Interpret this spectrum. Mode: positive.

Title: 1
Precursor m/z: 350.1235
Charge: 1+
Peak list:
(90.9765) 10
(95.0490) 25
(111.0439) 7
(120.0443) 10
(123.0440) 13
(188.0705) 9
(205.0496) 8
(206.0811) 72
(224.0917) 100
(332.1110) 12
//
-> Ion C17H20NO7+, likely [M+H]+ of C17H19NO7; structure open. (p = 0.89). It comes off at 64 s.
Assigned peaks: 95.0490 C6H7O+; 111.0439 C6H7O2+; 120.0443 C7H6NO+; 123.0440 C7H7O2+; 188.0705 C11H10NO2+; 205.0496 C11H9O4+; 206.0811 C11H12NO3+; 224.0917 C11H14NO4+

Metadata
Organism: Homo sapiens
Instrument: Q Exactive
Study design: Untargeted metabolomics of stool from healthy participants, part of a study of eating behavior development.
Extract: ethanol-water (9:1)
Material: stool
Method: C18 RP-UHPLC, Q Exactive, positive mode
Clinical group: healthy
Project: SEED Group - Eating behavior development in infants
